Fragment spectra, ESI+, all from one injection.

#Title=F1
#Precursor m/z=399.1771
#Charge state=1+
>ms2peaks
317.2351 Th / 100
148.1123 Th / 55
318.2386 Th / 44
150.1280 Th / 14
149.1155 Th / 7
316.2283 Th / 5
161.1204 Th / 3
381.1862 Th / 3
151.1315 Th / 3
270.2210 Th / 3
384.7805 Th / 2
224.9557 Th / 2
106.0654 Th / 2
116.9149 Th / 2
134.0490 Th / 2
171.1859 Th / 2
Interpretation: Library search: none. Formula: undetermined. Fragments with one fitting formula: 150.1280 C10H16N+, 148.1123 C10H14N+. Observed at 194 s.

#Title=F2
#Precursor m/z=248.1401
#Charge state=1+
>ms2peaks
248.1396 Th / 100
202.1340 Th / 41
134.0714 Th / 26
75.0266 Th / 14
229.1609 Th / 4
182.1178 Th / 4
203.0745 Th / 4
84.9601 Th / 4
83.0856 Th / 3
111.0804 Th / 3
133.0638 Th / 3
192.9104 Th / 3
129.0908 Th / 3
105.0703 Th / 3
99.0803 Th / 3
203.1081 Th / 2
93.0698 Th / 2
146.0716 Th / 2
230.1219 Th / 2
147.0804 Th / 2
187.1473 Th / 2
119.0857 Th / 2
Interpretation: C13H18N3O2+; most likely C13H17N3O2 as [M+H]+. No structure assigned. Confidence 0.78. Observed at 183 s.
Fragment ions: 248.1396 = precursor; 202.1340 = C12H16N3+ (loss of CH2O2); 182.1178 = C10H16NO2+ (loss of C3H2N2); 147.0804 = C10H11O+ (loss of C3H7N3O); 146.0716 = C8H8N3+ (loss of C5H10O2); 134.0714 = C7H8N3+ (loss of C6H10O2); 129.0908 = C7H13O2+ (loss of C6H5N3); 119.0857 = C9H11+ (loss of C4H7N3O2); 111.0804 = C7H11O+ (loss of C6H7N3O); 105.0703 = C8H9+ (loss of C5H9N3O2); 99.0803 = C6H11O+ (loss of C7H7N3O); 93.0698 = C7H9+ (loss of C6H9N3O2); 83.0856 = C6H11+ (loss of C7H7N3O2)

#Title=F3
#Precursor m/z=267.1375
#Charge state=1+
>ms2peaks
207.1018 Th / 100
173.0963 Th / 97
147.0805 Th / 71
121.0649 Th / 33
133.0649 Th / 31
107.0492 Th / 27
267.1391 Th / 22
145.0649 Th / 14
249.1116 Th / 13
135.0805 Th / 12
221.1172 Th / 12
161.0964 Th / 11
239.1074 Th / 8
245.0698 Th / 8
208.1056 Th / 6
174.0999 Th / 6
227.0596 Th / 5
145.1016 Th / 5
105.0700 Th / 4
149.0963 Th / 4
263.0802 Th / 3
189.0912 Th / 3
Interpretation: The ion is C18H19O2+. Confidence 1.00. Observed at 194 s.
Chance of each structure for C18H18O2 [M+H]+: C=CCc1ccc2c(c1)C(C)C(c1ccc(O)cc1)O2: 0.23; Dienestrol, CC=C(C(=CC)c1ccc(O)cc1)c1ccc(O)cc1: 0.03; other: 0.74
Fragment ions: 267.1391 = precursor; 239.1074 = C16H15O2+ (loss of C2H4); 173.0963 = C12H13O+ (loss of C6H6O); 161.0964 = C11H13O+ (loss of C7H6O); 149.0963 = C10H13O+ (loss of C8H6O); 147.0805 = C10H11O+ (loss of C8H8O); 145.1016 = C11H13+ (loss of C7H6O2); 145.0649 = C10H9O+ (loss of C8H10O); 135.0805 = C9H11O+ (loss of C9H8O); 133.0649 = C9H9O+ (loss of C9H10O); 121.0649 = C8H9O+ (loss of C10H10O); 107.0492 = C7H7O+ (loss of C11H12O); 105.0700 = C8H9+ (loss of C10H10O2)

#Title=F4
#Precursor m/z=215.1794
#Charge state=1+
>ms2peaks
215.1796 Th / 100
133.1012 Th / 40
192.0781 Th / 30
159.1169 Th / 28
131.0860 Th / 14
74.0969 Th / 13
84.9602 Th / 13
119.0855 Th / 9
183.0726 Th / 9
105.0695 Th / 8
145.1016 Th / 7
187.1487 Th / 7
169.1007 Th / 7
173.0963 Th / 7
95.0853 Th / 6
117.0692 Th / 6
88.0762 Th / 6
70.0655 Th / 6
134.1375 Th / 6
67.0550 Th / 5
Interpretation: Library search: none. Formula: undetermined. Precursor loses C2H4 to 187.1487, C4H8 to 159.1169. Fragments with one fitting formula: 159.1169 C12H15+, 145.1016 C11H13+, 133.1012 C10H13+, 131.0860 C10H11+, 119.0855 C9H11+, 105.0695 C8H9+, 95.0853 C7H11+. Observed at 197 s.

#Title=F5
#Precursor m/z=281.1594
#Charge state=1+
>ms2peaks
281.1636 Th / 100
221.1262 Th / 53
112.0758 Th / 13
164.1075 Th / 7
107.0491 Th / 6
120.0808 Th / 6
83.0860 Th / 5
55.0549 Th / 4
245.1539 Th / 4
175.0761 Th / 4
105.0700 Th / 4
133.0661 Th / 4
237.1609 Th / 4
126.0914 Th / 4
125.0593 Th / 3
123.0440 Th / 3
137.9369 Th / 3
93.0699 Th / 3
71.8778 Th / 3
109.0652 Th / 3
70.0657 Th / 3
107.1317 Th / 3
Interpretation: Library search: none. Formula: undetermined. Fragments with one fitting formula: 164.1075 C10H14NO+, 126.0914 C7H12NO+, 120.0808 C8H10N+, 112.0758 C6H10NO+, 109.0652 C7H9O+, 83.0860 C6H11+, 70.0657 C4H8N+, 55.0549 C4H7+. Observed at 187 s.

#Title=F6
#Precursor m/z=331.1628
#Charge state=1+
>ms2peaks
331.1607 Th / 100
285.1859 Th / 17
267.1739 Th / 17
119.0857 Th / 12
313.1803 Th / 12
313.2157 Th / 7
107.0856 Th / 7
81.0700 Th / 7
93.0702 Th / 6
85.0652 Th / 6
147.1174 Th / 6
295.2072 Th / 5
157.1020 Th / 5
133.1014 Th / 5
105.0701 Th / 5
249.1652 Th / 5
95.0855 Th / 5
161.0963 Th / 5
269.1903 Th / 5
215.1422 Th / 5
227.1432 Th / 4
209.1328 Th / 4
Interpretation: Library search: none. Formula: undetermined. Fragments with one fitting formula: 157.1020 C12H13+, 147.1174 C11H15+, 133.1014 C10H13+, 119.0857 C9H11+, 107.0856 C8H11+, 105.0701 C8H9+, 95.0855 C7H11+, 93.0702 C7H9+, 85.0652 C5H9O+, 81.0700 C6H9+. Observed at 189 s.

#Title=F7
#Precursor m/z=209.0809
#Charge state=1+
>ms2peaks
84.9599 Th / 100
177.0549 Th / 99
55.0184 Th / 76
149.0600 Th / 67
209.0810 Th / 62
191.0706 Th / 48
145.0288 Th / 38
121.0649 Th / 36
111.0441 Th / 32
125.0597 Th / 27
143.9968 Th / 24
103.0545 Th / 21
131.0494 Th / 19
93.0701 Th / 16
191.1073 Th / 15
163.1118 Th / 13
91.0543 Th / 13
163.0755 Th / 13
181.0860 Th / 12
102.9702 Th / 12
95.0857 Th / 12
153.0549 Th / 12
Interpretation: The ion is C11H13O4+. Confidence 1.00. Observed at 193 s.
Fragment ions: 209.0810 = precursor; 191.0706 = C11H11O3+ (loss of H2O); 181.0860 = C10H13O3+ (loss of CO); 177.0549 = C10H9O3+ (loss of CH4O); 163.0755 = C10H11O2+ (loss of CH2O2); 153.0549 = C8H9O3+ (loss of C3H4O); 149.0600 = C9H9O2+ (loss of C2H4O2); 145.0288 = C9H5O2+ (loss of C2H8O2); 131.0494 = C9H7O+ (loss of C2H6O3); 125.0597 = C7H9O2+ (loss of C4H4O2); 121.0649 = C8H9O+ (loss of C3H4O3); 111.0441 = C6H7O2+ (loss of C5H6O2); 103.0545 = C8H7+ (loss of C3H6O4); 95.0857 = C7H11+ (loss of C4H2O4); 93.0701 = C7H9+ (loss of C4H4O4); 91.0543 = C7H7+ (loss of C4H6O4); 55.0184 = C3H3O+ (loss of C8H10O3)

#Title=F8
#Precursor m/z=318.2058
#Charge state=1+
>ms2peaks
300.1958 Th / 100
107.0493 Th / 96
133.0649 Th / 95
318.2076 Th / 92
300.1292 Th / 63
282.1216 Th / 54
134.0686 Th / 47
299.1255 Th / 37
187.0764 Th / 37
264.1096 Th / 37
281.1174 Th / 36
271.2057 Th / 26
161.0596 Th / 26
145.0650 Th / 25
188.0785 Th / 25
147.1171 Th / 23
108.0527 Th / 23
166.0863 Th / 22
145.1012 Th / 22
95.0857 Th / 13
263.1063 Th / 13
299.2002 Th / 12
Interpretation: Tentative composition C19H28NO3+. Confidence 0.62. Observed at 195 s.
Fragment ions: 318.2076 = precursor; 300.1958 = C19H26NO2+ (loss of H2O); 187.0764 = C12H11O2+ (loss of C7H17NO); 166.0863 = C9H12NO2+ (loss of C10H16O); 161.0596 = C10H9O2+ (loss of C9H19NO); 147.1171 = C11H15+ (loss of C8H13NO3); 145.1012 = C11H13+ (loss of C8H15NO3); 145.0650 = C10H9O+ (loss of C9H19NO2); 133.0649 = C9H9O+ (loss of C10H19NO2); 107.0493 = C7H7O+; 95.0857 = C7H11+

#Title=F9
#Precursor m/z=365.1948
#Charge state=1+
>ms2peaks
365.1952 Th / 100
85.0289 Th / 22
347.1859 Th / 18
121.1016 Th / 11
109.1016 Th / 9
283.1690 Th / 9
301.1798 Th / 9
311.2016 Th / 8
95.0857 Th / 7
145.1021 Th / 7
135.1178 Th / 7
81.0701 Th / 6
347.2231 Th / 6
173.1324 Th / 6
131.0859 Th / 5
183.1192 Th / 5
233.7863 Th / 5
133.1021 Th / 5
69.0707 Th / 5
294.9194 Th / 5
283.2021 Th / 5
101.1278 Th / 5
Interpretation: C20H29O6+; most likely C20H28O6 as [M+H]+. No structure assigned. Confidence 0.81. Observed at 199 s.
Chance of each structure for C20H28O6 [M+H]+: C=C1CCC2C(C)(C(=O)O)CCCC2(C)C1CCC(=CC(=O)O)C(=O)O: 0.07; Andrographic acid, C=C1CCC2C(C)(CO)C(O)CCC2(C)C1C=CC(=CC(=O)O)C(=O)O: 0.05; Epinodosinol, C=C1C2CC(O)C3C(C2)(C(=O)OC2CCC(C)(C)C4C(O)OCC243)C1O: 0.05; CC12CCC3(O)OC(=O)C=C3C1CCC13CC(O)(CO)C(O)(CCC12)C3: 0.03; other: 0.80
Fragment ions: 365.1952 = precursor; 347.1859 = C20H27O5+ (loss of H2O); 301.1798 = C19H25O3+ (loss of CH2O2 + H2O); 283.1690 = C19H23O2+ (loss of CH6O4); 173.1324 = C13H17+ (loss of C7H12O6); 145.1021 = C11H13+; 135.1178 = C10H15+; 133.1021 = C10H13+; 131.0859 = C10H11+; 121.1016 = C9H13+; 109.1016 = C8H13+; 95.0857 = C7H11+; 85.0289 = C4H5O2+; 81.0701 = C6H9+; 69.0707 = C5H9+

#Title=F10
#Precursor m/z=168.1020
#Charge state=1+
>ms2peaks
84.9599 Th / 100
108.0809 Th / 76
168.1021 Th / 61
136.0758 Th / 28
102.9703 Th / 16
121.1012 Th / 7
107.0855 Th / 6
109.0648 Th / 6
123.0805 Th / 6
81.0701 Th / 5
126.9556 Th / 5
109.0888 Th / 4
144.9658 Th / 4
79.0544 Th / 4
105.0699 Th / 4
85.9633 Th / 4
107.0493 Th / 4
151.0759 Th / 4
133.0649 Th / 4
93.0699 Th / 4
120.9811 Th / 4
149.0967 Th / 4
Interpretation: Tentative composition C9H14NO2+. Observed at 189 s.

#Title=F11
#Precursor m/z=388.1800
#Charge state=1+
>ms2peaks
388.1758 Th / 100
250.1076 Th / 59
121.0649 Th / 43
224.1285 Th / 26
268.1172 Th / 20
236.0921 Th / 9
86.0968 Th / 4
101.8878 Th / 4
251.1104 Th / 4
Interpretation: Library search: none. Tentative formulas, best first: C18H30NO6S+, score 0.16. Fragments with one fitting formula: 121.0649 C8H9O+, 86.0968 C5H12N+. Observed at 181 s.

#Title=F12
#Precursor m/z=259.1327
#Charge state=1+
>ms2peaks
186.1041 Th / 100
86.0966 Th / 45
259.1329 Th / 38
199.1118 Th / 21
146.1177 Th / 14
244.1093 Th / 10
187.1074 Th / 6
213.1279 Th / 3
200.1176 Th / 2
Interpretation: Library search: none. Formula: undetermined. Precursor loses C2H4O2 to 199.1118. Fragments with one fitting formula: 86.0966 C5H12N+. Possible markers: 86.0966 (leucine or isoleucine immonium). Observed at 183 s.

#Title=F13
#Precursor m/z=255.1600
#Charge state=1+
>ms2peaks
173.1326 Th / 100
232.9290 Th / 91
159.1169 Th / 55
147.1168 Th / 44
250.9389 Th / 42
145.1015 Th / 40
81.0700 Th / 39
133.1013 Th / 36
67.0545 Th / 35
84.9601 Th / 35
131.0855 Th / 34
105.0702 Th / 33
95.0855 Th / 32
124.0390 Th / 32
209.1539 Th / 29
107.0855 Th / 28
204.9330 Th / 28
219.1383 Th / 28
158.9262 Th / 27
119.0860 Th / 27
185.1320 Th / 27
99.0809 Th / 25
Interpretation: Tentative composition C14H23O4+. This scan alone may not settle the call. Confidence 0.59. Observed at 201 s.
Fragment ions: 219.1383 = C14H19O2+ (loss of 2 H2O); 209.1539 = C13H21O2+ (loss of CH2O2); 173.1326 = C13H17+ (loss of CH6O4); 159.1169 = C12H15+ (loss of C2H8O4); 147.1168 = C11H15+ (loss of C3H8O4); 145.1015 = C11H13+ (loss of C3H10O4); 133.1013 = C10H13+ (loss of C4H10O4); 131.0855 = C10H11+ (loss of C4H12O4); 119.0860 = C9H11+ (loss of C5H12O4); 107.0855 = C8H11+ (loss of C6H12O4); 105.0702 = C8H9+ (loss of C6H14O4); 99.0809 = C6H11O+ (loss of C8H12O3); 95.0855 = C7H11+ (loss of C7H12O4); 81.0700 = C6H9+ (loss of C8H14O4); 67.0545 = C5H7+ (loss of C9H16O4)

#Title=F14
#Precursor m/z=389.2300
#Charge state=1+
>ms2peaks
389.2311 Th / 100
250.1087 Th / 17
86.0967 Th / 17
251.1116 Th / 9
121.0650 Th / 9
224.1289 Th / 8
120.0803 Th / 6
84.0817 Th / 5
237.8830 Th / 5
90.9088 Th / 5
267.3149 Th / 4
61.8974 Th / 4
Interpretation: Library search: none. Formula: undetermined. Fragments with one fitting formula: 121.0650 C8H9O+, 120.0803 C8H10N+, 86.0967 C5H12N+. Possible markers: 120.0803 (phenylalanine immonium), 86.0967 (leucine or isoleucine immonium). Observed at 179 s.

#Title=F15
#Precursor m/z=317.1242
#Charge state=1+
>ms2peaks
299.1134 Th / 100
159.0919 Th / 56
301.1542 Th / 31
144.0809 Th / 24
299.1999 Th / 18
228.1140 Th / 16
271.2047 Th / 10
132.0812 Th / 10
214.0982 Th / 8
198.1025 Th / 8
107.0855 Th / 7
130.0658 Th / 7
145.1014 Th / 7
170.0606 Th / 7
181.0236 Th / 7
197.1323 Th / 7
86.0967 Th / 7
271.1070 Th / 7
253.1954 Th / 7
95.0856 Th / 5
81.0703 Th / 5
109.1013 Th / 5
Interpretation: Tentative composition C15H17N4O4+. Confidence 0.52. Observed at 179 s.
Fragment ions: 299.1134 = C15H15N4O3+ (loss of H2O); 228.1140 = C13H14N3O+ (loss of C2H3NO3); 214.0982 = C12H12N3O+ (loss of C3H5NO3); 198.1025 = C12H12N3+ (loss of C3H5NO4); 181.0236 = C7H5N2O4+ (loss of C8H12N2); 170.0606 = C11H8NO+ (loss of C4H9N3O3); 159.0919 = C10H11N2+ (loss of C5H6N2O4); 145.1014 = C11H13+ (loss of C4H4N4O4); 144.0809 = C10H10N+ (loss of C5H7N3O4); 132.0812 = C9H10N+ (loss of C6H7N3O4); 130.0658 = C9H8N+ (loss of C6H9N3O4); 109.1013 = C8H13+; 107.0855 = C8H11+; 95.0856 = C7H11+; 86.0967 = C5H12N+; 81.0703 = C6H9+

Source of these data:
Species: Rattus norvegicus
MS platform: Q Exactive
Preparation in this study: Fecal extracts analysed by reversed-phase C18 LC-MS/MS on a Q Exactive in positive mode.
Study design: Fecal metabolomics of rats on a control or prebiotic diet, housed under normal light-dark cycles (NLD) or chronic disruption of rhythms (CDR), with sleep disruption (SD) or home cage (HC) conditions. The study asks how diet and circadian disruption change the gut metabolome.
Sample metadata: setting: chronic disruption of rhythms; material: feces; treatment: prebiotic diet
Project: ONR Primary - Rat - fecal
Accession: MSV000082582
